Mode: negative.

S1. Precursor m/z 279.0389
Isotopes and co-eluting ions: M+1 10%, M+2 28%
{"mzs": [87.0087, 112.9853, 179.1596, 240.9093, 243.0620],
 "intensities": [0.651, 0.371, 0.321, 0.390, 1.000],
 "ion": ["C3H3O3-", "", "", "", "C9H11N2O6- loss of HCl"]}
Annotation: Ion formula probably C9H12ClN2O6-. Eluted at 5.1 min. Collision energy 57.
Candidates for C9H12N2O6 [M+Cl]-, with the chance of each: Pseudouridine, O=c1[nH]cc(C2OC(CO)C(O)C2O)c(=O)[nH]1: 0.30; none of these: 0.70

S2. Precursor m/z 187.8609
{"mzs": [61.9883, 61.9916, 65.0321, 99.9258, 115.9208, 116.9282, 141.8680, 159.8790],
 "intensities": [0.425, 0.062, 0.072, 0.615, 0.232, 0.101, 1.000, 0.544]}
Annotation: Likely inorganic or metal-containing ion. Eluted at 5.3 min. Collision energy 57.

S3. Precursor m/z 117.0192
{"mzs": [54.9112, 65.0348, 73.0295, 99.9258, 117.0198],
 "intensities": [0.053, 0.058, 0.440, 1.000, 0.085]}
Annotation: C4H5O4-; most likely C4H6O4 as [M-H]-. No structure assigned. The spectrum may be mixed. Eluted at 5.3 min. Collision energy 57.

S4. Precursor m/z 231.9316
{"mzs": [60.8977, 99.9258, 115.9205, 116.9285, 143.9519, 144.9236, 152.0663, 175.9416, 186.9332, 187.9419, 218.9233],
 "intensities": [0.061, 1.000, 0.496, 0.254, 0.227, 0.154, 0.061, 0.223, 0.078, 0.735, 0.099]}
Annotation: Likely inorganic or metal-containing ion. Eluted at 5.3 min. Collision energy 57.

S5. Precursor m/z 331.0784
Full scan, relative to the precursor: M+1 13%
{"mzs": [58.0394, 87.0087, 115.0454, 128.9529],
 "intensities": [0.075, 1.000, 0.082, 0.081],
 "ion": ["", "C3H3O3-", "", ""]}
Annotation: Ion formula probably C12H15N2O9-. A better scan would help confirm this. Eluted at 5.2 min. Collision energy 57.

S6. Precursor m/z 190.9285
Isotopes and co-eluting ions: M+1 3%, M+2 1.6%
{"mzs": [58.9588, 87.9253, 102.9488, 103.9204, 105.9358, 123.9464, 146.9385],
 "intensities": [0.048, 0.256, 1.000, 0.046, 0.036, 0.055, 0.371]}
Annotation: Likely inorganic or metal-containing ion. Eluted at 5.2 min. Collision energy 57.

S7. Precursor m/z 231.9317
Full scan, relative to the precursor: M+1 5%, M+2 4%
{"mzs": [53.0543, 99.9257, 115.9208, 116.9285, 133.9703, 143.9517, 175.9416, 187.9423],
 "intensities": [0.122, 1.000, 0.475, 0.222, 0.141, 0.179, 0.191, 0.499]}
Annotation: Likely inorganic or metal-containing ion. Eluted at 5.2 min. Collision energy 57.

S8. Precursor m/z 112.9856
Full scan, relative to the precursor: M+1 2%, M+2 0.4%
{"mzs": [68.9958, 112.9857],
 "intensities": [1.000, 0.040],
 "ion": ["CF3- loss of CO2", "precursor"]}
Annotation: [M-H]- of C2HF3O2; best candidate, uncertain: Trifluoroacetic acid, O=C(O)C(F)(F)F. A better scan would help confirm this. Eluted at 5.2 min. Collision energy 57.
Candidates for C2HF3O2 [M-H]-, with the chance of each: Trifluoroacetic acid, O=C(O)C(F)(F)F: 0.51; 2,2-difluoro-2-hydroxyacetyl fluoride, O=C(F)C(O)(F)F: 0.08; difluoromethyl carbonofluoridate, O=C(F)OC(F)F: 0.04; none of these: 0.37

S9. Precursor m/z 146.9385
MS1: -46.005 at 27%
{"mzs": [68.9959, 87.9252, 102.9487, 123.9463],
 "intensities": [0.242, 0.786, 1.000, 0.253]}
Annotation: Reads as iron adduct ion (FeC2H3O4-). Eluted at 5.3 min. Collision energy 57.

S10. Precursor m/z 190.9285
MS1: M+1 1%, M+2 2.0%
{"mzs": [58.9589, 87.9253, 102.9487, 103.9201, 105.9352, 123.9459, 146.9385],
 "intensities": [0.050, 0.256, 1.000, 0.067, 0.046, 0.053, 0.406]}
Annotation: Likely inorganic or metal-containing ion. Eluted at 5.2 min. Collision energy 57.

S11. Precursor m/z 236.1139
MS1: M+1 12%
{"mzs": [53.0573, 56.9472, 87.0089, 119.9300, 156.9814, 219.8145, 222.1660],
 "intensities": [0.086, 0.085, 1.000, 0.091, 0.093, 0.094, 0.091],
 "ion": ["", "", "C3H3O3-", "", "", "", ""]}
Annotation: Ion formula probably C9H18NO6-. Eluted at 5.3 min. Collision energy 57.

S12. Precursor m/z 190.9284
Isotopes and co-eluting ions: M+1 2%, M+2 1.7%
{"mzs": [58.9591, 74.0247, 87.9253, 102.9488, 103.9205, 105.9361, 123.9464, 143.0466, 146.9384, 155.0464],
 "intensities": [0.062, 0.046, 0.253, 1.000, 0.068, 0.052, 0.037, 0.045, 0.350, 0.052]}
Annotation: Likely inorganic or metal-containing ion. Eluted at 5.3 min. Collision energy 57.

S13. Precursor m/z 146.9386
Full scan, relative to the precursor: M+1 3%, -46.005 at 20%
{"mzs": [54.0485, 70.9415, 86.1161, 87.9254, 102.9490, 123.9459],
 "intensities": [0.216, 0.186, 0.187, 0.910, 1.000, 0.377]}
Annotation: Reads as iron adduct ion (FeC2H3O4-). Eluted at 5.2 min. Collision energy 57.

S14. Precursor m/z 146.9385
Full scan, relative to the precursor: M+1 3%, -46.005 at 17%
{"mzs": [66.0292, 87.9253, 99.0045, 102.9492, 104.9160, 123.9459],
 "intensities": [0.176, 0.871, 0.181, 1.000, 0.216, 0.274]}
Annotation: Reads as iron adduct ion (FeC2H3O4-). Eluted at 5.2 min. Collision energy 57.

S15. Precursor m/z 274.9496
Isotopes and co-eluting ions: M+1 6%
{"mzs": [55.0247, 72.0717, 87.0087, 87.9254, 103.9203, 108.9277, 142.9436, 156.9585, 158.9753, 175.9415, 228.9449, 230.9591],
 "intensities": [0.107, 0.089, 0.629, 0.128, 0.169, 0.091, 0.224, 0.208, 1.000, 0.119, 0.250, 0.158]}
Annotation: Likely inorganic or metal-containing ion. Eluted at 5.2 min. Collision energy 57.

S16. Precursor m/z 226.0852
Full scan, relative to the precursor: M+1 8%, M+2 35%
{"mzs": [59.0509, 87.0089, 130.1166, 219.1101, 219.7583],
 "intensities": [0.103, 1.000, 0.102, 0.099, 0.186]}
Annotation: Formula candidates: C7H17NO5P-, score 0.32; C8H17ClNO4-, score 0.16. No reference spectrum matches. Eluted at 5.2 min. Collision energy 57.

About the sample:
Sample origin: Homo sapiens
Instrument: Thermo Q Exactive HF hybrid Orbitrap
Material: A549 cells
Strain: A549
Treatment: mock infection (DMEM only)
Time: 4 days
Run details: genotype: Human
Dataset: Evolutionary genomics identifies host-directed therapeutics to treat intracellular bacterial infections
